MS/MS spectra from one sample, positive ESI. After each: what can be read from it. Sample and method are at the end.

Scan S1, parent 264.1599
144.066;0.016 [C6H10NO3+]
160.112;0.013 [C11H14N+]
190.087;0.006 [C11H12NO2+ loss of C4H10O]
190.123;0.006 [C12H16NO+ loss of C3H6O2]
202.123;0.008 [C13H16NO+ loss of C2H6O2]
204.102;0.007 [C12H14NO2+ loss of C3H8O]
204.138;0.009 [C13H18NO+ loss of C2H4O2]
218.118;0.016 [C13H16NO2+ loss of C2H6O]
220.133;0.009 [C13H18NO2+ loss of C2H4O]
228.104;0.006
228.139;0.006 [C15H18NO+ loss of 2 H2O]
246.113;0.047
246.150;0.025 [C15H20NO2+ loss of H2O]
264.160;1.000 [C15H22NO3+ precursor]
Assignment: Ion formula C15H22NO3+; adduct and structure open. Estimated probability 0.95. tR 40 s.

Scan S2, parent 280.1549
110.097;0.013 [C7H12N+]
147.092;0.014
165.102;0.018
182.118;0.028 [C10H16NO2+ loss of C5H6O2]
216.102;0.015 [C13H14NO2+ loss of C2H8O2]
220.133;0.026 [C13H18NO2+ loss of C2H4O2]
222.113;0.012 [C12H16NO3+ loss of C3H6O]
234.113;0.014 [C13H16NO3+ loss of C2H6O]
234.149;0.023 [C14H20NO2+ loss of CH2O2]
244.097;0.013
262.105;0.049
262.145;0.023
262.181;0.036
280.155;1.000 [C15H22NO4+ precursor]
Assignment: Ion formula C15H22NO4+; adduct and structure open. This scan alone may not settle the call. Estimated probability 0.91. tR 41 s.

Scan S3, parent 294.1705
194.118;0.007 [C11H16NO2+]
208.133;0.007 [C12H18NO2+ loss of C4H6O2]
220.133;0.008 [C13H18NO2+ loss of C3H6O2]
230.118;0.007 [C14H16NO2+ loss of C2H8O2]
230.154;0.009 [C15H20NO+ loss of CH2O2 + H2O]
232.133;0.007 [C14H18NO2+ loss of C2H6O2]
234.149;0.022 [C14H20NO2+ loss of C2H4O2]
248.128;0.008 [C14H18NO3+ loss of C2H6O]
248.165;0.011 [C15H22NO2+ loss of CH2O2]
258.114;0.008
276.124;0.033
276.160;0.023 [C16H22NO3+ loss of H2O]
277.236;0.013
294.171;1.000 [C16H24NO4+ precursor]
Assignment: Ion formula C16H24NO4+; adduct and structure open. Estimated probability 0.96. tR 41 s.

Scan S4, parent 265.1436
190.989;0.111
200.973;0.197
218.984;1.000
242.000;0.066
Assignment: Ion formula C15H21O4+; adduct and structure open. This scan alone may not settle the call. Much of the strong signal is not assigned to this ion. tR 32 s.

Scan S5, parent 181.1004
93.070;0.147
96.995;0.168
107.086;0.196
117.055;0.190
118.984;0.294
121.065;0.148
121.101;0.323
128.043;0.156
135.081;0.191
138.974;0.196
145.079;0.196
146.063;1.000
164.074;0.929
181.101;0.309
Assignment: Tentative composition C6H17N2O2S+. This scan alone may not settle the call. tR 38 s.

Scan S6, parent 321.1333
145.101;0.456 [C11H13+]
159.117;0.462 [C12H15+]
187.112;0.591 [C13H15O+]
215.107;0.461 [C14H15O2+]
229.122;0.485 [C15H17O2+ loss of C2H4O4]
243.138;0.475 [C16H19O2+ loss of CH2O4]
257.118;0.484 [C16H17O3+ loss of CH2O2 + H2O]
257.154;0.696
275.129;0.566 [C16H19O4+ loss of CH2O2]
275.165;0.531
285.149;0.442
303.124;0.470 [C17H19O5+ loss of H2O]
303.160;1.000
321.135;0.843 [C17H21O6+ precursor]
Assignment: C17H21O6+; most likely C17H20O6 as [M+H]+. No structure assigned. Estimated probability 0.87. tR 20 s.

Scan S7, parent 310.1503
85.029;0.169 [C4H5O2+]
87.044;0.197 [C4H7O2+]
97.029;0.151 [C5H5O2+]
99.044;0.134 [C5H7O2+]
116.071;0.259 [C5H10NO2+]
124.112;1.000 [C8H14N+]
130.086;0.308 [C6H12NO2+]
184.134;0.193 [C10H18NO2+]
250.144;0.136
274.106;0.134 [C12H18O7+•]
278.124;0.226 [C11H20NO7+ loss of CH4O]
292.116;0.268
292.142;0.450
292.192;0.197
Assignment: C12H24NO8+; most likely C12H23NO8 as [M+H]+. No structure assigned. Estimated probability 0.90. tR 41 s.

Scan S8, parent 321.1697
145.101;0.490 [C11H13+]
157.102;0.485 [C12H13+]
159.117;0.482 [C12H15+]
173.096;0.603 [C12H13O+]
187.113;0.480 [C13H15O+]
229.123;0.586 [C15H17O2+ loss of C3H8O3]
243.138;0.521 [C16H19O2+ loss of C2H6O3]
257.154;0.789 [C17H21O2+ loss of CH2O2 + H2O]
261.149;0.503 [C16H21O3+ loss of C2H4O2]
275.129;0.585 [C16H19O4+ loss of C2H6O]
275.164;0.553 [C17H23O3+ loss of CH2O2]
303.124;0.764
303.160;0.906 [C18H23O4+ loss of H2O]
321.171;1.000 [C18H25O5+ precursor]
Assignment: C18H25O5+; most likely C18H24O5 as [M+H]+. No structure assigned. Estimated probability 0.87. tR 17 s.

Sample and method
Source given for the study: environmental samples
Instrument: Q Exactive
Preparation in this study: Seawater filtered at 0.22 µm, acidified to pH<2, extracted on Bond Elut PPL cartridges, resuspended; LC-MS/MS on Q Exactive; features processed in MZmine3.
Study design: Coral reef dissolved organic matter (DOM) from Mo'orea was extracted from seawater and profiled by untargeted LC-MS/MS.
Material: seawater DOM (PPL extract)
Setting: coral reef, Mo'orea
Method: Q Exactive LC-MS/MS, PPL extract
Dataset: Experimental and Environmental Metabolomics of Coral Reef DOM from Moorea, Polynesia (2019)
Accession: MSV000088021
